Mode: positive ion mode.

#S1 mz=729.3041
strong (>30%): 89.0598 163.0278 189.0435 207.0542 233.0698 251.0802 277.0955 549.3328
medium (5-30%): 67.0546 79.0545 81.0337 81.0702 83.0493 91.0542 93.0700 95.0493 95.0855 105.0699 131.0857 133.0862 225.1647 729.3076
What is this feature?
Small ions: 131.0857 C10H11+, 105.0699 C8H9+, 95.0855 C7H11+, 95.0493 C6H7O+, 93.0700 C7H9+, 91.0542 C7H7+, 89.0598 C4H9O2+, 83.0493 C5H7O+, 81.0702 C6H9+, 81.0337 C5H5O+, 79.0545 C6H7+, 67.0546 C5H7+. Commonly read as 91.0542 (benzyl or tropylium), 89.0598 (polyethylene glycol unit), though other structures fit. No confident formula. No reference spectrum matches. Observed at 5.8 min.

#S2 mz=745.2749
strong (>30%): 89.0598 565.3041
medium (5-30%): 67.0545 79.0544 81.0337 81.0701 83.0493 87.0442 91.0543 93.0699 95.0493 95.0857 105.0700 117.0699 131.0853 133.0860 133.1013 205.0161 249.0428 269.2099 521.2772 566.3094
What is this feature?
Small ions: 131.0853 C10H11+, 117.0699 C9H9+, 105.0700 C8H9+, 95.0857 C7H11+, 95.0493 C6H7O+, 93.0699 C7H9+, 91.0543 C7H7+, 89.0598 C4H9O2+, 87.0442 C4H7O2+, 83.0493 C5H7O+, 81.0701 C6H9+, 81.0337 C5H5O+, 79.0544 C6H7+, 67.0545 C5H7+. Commonly read as 89.0598 (polyethylene glycol unit), though other structures fit. No confident formula. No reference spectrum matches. Observed at 5.8 min.

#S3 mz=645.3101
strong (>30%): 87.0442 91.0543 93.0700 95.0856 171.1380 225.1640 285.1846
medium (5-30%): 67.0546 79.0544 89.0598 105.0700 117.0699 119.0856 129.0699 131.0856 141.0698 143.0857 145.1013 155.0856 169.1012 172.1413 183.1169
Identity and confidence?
Best ion formula, uncertain: C31H49O14+. Observed at 5.8 min.
Fragment ions: 67.0546: C5H7+; 79.0544: C6H7+; 87.0442: C4H7O2+; 89.0598: C4H9O2+; 91.0543: C7H7+; 93.0700: C7H9+; 95.0856: C7H11+; 105.0700: C8H9+; 117.0699: C9H9+; 119.0856: C9H11+; 129.0699: C10H9+; 131.0856: C10H11+; 141.0698: C11H9+; 143.0857: C11H11+; 145.1013: C11H13+; 155.0856: C12H11+; 169.1012: C13H13+; 171.1380: C10H19O2+; 183.1169: C14H15+; 225.1640: C17H21+; 285.1846: C19H25O2+

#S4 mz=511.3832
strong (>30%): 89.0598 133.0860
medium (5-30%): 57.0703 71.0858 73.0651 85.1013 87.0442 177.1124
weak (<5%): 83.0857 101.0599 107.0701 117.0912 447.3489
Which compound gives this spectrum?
Tentatively CCCCCCCCCCOCCOCCOCCOCCOCCOCCOCCOCCO or a related isomer (C26H54O9, [M+H]+). Class: Organooxygen compounds. Observed at 5.8 min.
Chance of each structure for C26H54O9 [M+H]+: 0.62 CCCCCCCCCCOCCOCCOCCOCCOCCOCCOCCOCCO; 0.38 not listed
Fragment ions: 57.0703: C4H9+; 71.0858: C5H11+; 73.0651: C4H9O+; 85.1013: C6H13+; 87.0442: C4H7O2+; 89.0598: C4H9O2+

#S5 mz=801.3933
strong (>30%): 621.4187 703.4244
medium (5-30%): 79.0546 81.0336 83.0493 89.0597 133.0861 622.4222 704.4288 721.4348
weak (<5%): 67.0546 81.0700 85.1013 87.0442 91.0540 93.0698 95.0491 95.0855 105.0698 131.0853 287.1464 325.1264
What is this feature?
Small ions: 89.0597 C4H9O2+, 83.0493 C5H7O+, 81.0336 C5H5O+, 79.0546 C6H7+. No confident formula. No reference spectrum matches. Observed at 5.8 min.

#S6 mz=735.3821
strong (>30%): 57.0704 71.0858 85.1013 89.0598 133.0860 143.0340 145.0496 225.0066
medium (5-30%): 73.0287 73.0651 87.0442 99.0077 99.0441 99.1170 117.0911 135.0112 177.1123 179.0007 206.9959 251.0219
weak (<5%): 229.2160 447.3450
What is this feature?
Small ions: 145.0496 C6H9O4+, 143.0340 C6H7O4+, 117.0911 C6H13O2+, 99.1170 C7H15+, 99.0441 C5H7O2+, 99.0077 C4H3O3+, 89.0598 C4H9O2+, 87.0442 C4H7O2+, 85.1013 C6H13+, 73.0651 C4H9O+, 73.0287 C3H5O2+, 71.0858 C5H11+, 57.0704 C4H9+. Commonly read as 89.0598 (polyethylene glycol unit), though other structures fit. No confident formula. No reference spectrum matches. Observed at 5.8 min.

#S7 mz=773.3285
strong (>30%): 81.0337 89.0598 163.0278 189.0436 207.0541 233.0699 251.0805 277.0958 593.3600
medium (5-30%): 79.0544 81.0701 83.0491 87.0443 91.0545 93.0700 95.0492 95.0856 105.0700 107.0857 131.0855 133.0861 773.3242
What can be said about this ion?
Small ions: 131.0855 C10H11+, 107.0857 C8H11+, 105.0700 C8H9+, 95.0856 C7H11+, 95.0492 C6H7O+, 93.0700 C7H9+, 91.0545 C7H7+, 89.0598 C4H9O2+, 87.0443 C4H7O2+, 83.0491 C5H7O+, 81.0701 C6H9+, 81.0337 C5H5O+, 79.0544 C6H7+. Commonly read as 91.0545 (benzyl or tropylium), 89.0598 (polyethylene glycol unit), though other structures fit. No confident formula. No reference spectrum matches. Observed at 5.8 min.

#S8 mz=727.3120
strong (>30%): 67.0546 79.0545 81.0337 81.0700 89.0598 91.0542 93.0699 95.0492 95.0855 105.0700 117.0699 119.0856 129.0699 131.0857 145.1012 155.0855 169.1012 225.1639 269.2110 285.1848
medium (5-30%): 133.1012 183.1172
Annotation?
Small ions: 169.1012 C13H13+, 155.0855 C12H11+, 145.1012 C11H13+, 131.0857 C10H11+, 129.0699 C10H9+, 119.0856 C9H11+, 117.0699 C9H9+, 105.0700 C8H9+, 95.0855 C7H11+, 95.0492 C6H7O+, 93.0699 C7H9+, 91.0542 C7H7+, 89.0598 C4H9O2+, 81.0700 C6H9+, 81.0337 C5H5O+, 79.0545 C6H7+, 67.0546 C5H7+. Commonly read as 91.0542 (benzyl or tropylium), 89.0598 (polyethylene glycol unit), though other structures fit. Tentative formulas, best first: C30H51N2O18+ (score 0.34, explains 100%); C42H47O11+ (score 0.22, explains 100%). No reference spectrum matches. Observed at 5.8 min.

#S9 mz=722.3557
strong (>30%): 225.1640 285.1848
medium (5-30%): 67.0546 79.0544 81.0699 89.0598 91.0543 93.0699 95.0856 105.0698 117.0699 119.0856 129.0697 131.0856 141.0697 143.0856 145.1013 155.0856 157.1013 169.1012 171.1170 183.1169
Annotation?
Small ions: 171.1170 C13H15+, 169.1012 C13H13+, 157.1013 C12H13+, 155.0856 C12H11+, 145.1013 C11H13+, 143.0856 C11H11+, 141.0697 C11H9+, 131.0856 C10H11+, 129.0697 C10H9+, 119.0856 C9H11+, 117.0699 C9H9+, 105.0698 C8H9+, 95.0856 C7H11+, 93.0699 C7H9+, 91.0543 C7H7+, 89.0598 C4H9O2+, 81.0699 C6H9+, 79.0544 C6H7+, 67.0546 C5H7+. Commonly read as 91.0543 (benzyl or tropylium), 89.0598 (polyethylene glycol unit), though other structures fit. No confident formula. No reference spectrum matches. Observed at 5.8 min.

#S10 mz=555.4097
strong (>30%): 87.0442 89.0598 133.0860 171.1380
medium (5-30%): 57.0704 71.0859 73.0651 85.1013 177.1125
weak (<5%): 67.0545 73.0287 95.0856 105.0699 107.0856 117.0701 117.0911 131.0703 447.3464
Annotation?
C28H59O10+; most likely C28H58O10 as [M+H]+. No structure assigned. Observed at 5.9 min.
Chance of each structure for C28H58O10 [M+H]+: 0.43 CCCCCCCCCCOCCOCCOCCOCCOCCOCCOCCOCCOCCO; 0.57 not listed
Fragment ions: 57.0704: C4H9+; 71.0859: C5H11+; 73.0287: C3H5O2+; 73.0651: C4H9O+; 85.1013: C6H13+; 87.0442: C4H7O2+; 89.0598: C4H9O2+; 117.0911: C6H13O2+; 171.1380: C10H19O2+

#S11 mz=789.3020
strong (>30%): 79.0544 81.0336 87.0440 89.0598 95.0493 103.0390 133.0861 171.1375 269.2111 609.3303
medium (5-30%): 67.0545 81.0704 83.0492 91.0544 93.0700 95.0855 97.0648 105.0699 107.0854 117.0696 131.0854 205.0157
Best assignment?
Small ions: 131.0854 C10H11+, 117.0696 C9H9+, 107.0854 C8H11+, 105.0699 C8H9+, 103.0390 C4H7O3+, 97.0648 C6H9O+, 95.0855 C7H11+, 95.0493 C6H7O+, 93.0700 C7H9+, 91.0544 C7H7+, 89.0598 C4H9O2+, 87.0440 C4H7O2+, 83.0492 C5H7O+, 81.0704 C6H9+, 81.0336 C5H5O+, 79.0544 C6H7+, 67.0545 C5H7+. Commonly read as 91.0544 (benzyl or tropylium), 89.0598 (polyethylene glycol unit), though other structures fit. No confident formula. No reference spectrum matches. Observed at 5.9 min.

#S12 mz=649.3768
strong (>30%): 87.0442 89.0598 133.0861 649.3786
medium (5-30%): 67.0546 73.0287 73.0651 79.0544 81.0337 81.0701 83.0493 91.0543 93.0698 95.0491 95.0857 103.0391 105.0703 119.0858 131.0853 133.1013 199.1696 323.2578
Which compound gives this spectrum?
[M+Na]+ of C30H58O13; best candidate, uncertain: CCCCCCCCCC(=O)OCCOCCOCCOCCOCCOCCOCCOCCOCCOCC(=O)O. A better scan would help confirm this. Observed at 5.9 min.
Chance of each structure for C30H58O13 [M+Na]+: 0.65 CCCCCCCCCC(=O)OCCOCCOCCOCCOCCOCCOCCOCCOCCOCC(=O)O; 0.35 not listed
Fragment ions: 67.0546: C5H7+; 73.0287: C3H5O2+; 73.0651: C4H9O+; 79.0544: C6H7+; 81.0337: C5H5O+; 81.0701: C6H9+; 83.0493: C5H7O+; 87.0442: C4H7O2+; 89.0598: C4H9O2+; 91.0543: C7H7+; 93.0698: C7H9+; 95.0491: C6H7O+; 95.0857: C7H11+; 103.0391: C4H7O3+; 105.0703: C8H9+; 119.0858: C9H11+; 131.0853: C10H11+; 199.1696: C12H23O2+; 323.2578: C20H35O3+; 649.3786: precursor

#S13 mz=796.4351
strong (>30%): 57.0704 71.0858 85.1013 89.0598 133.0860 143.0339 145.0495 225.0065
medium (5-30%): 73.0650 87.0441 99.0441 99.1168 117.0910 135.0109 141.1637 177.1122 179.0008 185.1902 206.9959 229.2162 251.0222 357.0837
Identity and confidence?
Small ions: 145.0495 C6H9O4+, 143.0339 C6H7O4+, 141.1637 C10H21+, 117.0910 C6H13O2+, 99.1168 C7H15+, 99.0441 C5H7O2+, 89.0598 C4H9O2+, 87.0441 C4H7O2+, 85.1013 C6H13+, 73.0650 C4H9O+, 71.0858 C5H11+, 57.0704 C4H9+. Commonly read as 89.0598 (polyethylene glycol unit), though other structures fit. No confident formula. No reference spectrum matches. Observed at 5.9 min.

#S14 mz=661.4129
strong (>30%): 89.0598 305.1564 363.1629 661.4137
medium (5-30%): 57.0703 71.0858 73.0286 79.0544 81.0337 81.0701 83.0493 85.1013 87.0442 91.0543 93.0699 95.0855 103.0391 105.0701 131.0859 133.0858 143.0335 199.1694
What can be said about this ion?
Best ion formula, uncertain: C32H62NaO12+. Another ion of the same compound would help confirm this. Observed at 5.9 min.
Fragment ions: 57.0703: C4H9+; 71.0858: C5H11+; 73.0286: C3H5O2+; 79.0544: C6H7+; 81.0337: C5H5O+; 81.0701: C6H9+; 83.0493: C5H7O+; 85.1013: C6H13+; 87.0442: C4H7O2+; 89.0598: C4H9O2+; 91.0543: C7H7+; 93.0699: C7H9+; 95.0855: C7H11+; 103.0391: C4H7O3+; 105.0701: C8H9+; 131.0859: C10H11+; 143.0335: C6H7O4+; 199.1694: C12H23O2+; 305.1564: C12H26NaO7+; 363.1629: C14H28NaO9+; 661.4137: precursor

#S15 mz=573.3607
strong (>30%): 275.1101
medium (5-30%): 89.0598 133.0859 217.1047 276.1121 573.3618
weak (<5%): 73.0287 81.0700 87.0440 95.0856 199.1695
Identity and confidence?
Small ions: 89.0598 C4H9O2+. Commonly read as 89.0598 (polyethylene glycol unit), though other structures fit. Tentative formulas, best first: C34H53O5S+ (score 0.09, explains 95%). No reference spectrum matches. Observed at 5.9 min.

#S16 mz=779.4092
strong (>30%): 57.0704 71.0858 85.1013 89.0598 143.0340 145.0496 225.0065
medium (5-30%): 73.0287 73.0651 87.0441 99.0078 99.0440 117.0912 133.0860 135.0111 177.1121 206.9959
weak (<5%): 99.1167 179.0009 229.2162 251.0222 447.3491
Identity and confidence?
Small ions: 145.0496 C6H9O4+, 143.0340 C6H7O4+, 117.0912 C6H13O2+, 99.0440 C5H7O2+, 99.0078 C4H3O3+, 89.0598 C4H9O2+, 87.0441 C4H7O2+, 85.1013 C6H13+, 73.0651 C4H9O+, 73.0287 C3H5O2+, 71.0858 C5H11+, 57.0704 C4H9+. Commonly read as 89.0598 (polyethylene glycol unit), though other structures fit. No confident formula. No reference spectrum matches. Observed at 5.9 min.

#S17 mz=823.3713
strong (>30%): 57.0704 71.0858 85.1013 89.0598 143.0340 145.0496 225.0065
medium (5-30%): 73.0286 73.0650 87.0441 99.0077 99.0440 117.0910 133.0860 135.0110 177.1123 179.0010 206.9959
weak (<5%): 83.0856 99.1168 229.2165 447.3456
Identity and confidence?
Small ions: 145.0496 C6H9O4+, 143.0340 C6H7O4+, 117.0910 C6H13O2+, 99.0440 C5H7O2+, 99.0077 C4H3O3+, 89.0598 C4H9O2+, 87.0441 C4H7O2+, 85.1013 C6H13+, 73.0650 C4H9O+, 73.0286 C3H5O2+, 71.0858 C5H11+, 57.0704 C4H9+. Commonly read as 89.0598 (polyethylene glycol unit), though other structures fit. No confident formula. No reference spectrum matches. Observed at 5.9 min.

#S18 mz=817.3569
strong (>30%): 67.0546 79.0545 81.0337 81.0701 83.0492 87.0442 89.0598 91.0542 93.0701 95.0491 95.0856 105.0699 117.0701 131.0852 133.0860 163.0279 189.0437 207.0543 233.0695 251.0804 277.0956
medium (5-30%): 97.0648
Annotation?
Small ions: 131.0852 C10H11+, 117.0701 C9H9+, 105.0699 C8H9+, 97.0648 C6H9O+, 95.0856 C7H11+, 95.0491 C6H7O+, 93.0701 C7H9+, 91.0542 C7H7+, 89.0598 C4H9O2+, 87.0442 C4H7O2+, 83.0492 C5H7O+, 81.0701 C6H9+, 81.0337 C5H5O+, 79.0545 C6H7+, 67.0546 C5H7+. Commonly read as 91.0542 (benzyl or tropylium), 89.0598 (polyethylene glycol unit), though other structures fit. No confident formula. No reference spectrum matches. Observed at 5.9 min.

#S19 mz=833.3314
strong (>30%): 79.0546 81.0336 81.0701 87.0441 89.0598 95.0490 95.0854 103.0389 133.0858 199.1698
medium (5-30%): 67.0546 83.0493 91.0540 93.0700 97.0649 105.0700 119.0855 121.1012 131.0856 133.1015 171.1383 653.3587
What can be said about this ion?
Small ions: 171.1383 C10H19O2+, 131.0856 C10H11+, 121.1012 C9H13+, 119.0855 C9H11+, 105.0700 C8H9+, 103.0389 C4H7O3+, 97.0649 C6H9O+, 95.0854 C7H11+, 95.0490 C6H7O+, 93.0700 C7H9+, 91.0540 C7H7+, 89.0598 C4H9O2+, 87.0441 C4H7O2+, 83.0493 C5H7O+, 81.0701 C6H9+, 81.0336 C5H5O+, 79.0546 C6H7+, 67.0546 C5H7+. Commonly read as 91.0540 (benzyl or tropylium), 89.0598 (polyethylene glycol unit), though other structures fit. No confident formula. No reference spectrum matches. Observed at 5.9 min.

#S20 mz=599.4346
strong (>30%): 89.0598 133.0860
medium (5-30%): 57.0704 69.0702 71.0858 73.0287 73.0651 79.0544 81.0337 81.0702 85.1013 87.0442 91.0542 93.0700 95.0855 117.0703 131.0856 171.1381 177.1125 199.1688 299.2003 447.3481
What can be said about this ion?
Best ion formula, uncertain: C30H63O11+. A better scan would help confirm this. Observed at 5.9 min.
Fragment ions: 57.0704: C4H9+; 69.0702: C5H9+; 71.0858: C5H11+; 73.0287: C3H5O2+; 73.0651: C4H9O+; 79.0544: C6H7+; 81.0337: C5H5O+; 81.0702: C6H9+; 85.1013: C6H13+; 87.0442: C4H7O2+; 89.0598: C4H9O2+; 91.0542: C7H7+; 93.0700: C7H9+; 95.0855: C7H11+; 117.0703: C9H9+; 131.0856: C10H11+; 171.1381: C10H19O2+; 199.1688: C12H23O2+; 299.2003: C20H27O2+

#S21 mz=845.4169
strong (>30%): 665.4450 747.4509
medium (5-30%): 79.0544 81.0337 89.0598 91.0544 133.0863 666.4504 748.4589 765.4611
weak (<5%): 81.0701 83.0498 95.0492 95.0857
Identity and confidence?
Small ions: 91.0544 C7H7+, 89.0598 C4H9O2+, 81.0337 C5H5O+, 79.0544 C6H7+. No confident formula. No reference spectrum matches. Observed at 5.9 min.

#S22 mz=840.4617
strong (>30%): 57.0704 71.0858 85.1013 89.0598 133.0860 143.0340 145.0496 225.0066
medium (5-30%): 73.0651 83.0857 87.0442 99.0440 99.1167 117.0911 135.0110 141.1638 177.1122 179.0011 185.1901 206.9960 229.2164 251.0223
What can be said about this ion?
Best ion formula, uncertain: C36H74NO18S+. Observed at 5.9 min.
Fragment ions: 57.0704: C4H9+; 71.0858: C5H11+; 73.0651: C4H9O+; 83.0857: C6H11+; 85.1013: C6H13+; 87.0442: C4H7O2+; 89.0598: C4H9O2+; 99.0440: C5H7O2+; 99.1167: C7H15+; 117.0911: C6H13O2+; 135.0110: C4H7O3S+; 141.1638: C10H21+; 143.0340: C6H7O4+; 145.0496: C6H9O4+; 179.0011: C5H7O5S+; 185.1901: C12H25O+; 206.9960: C6H7O6S+; 225.0066: C6H9O7S+; 229.2164: C14H29O2+; 251.0223: C8H11O7S+

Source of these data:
Organism or sample type: Homo sapiens
Instrument: Q Exactive
Extract: 100% water
Swab type: S1
Method: C18 RP-UHPLC Q Exactive positive
Material: feces
Project: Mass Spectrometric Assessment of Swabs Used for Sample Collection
Keywords: Swab, metabolomics, GNPS, feces
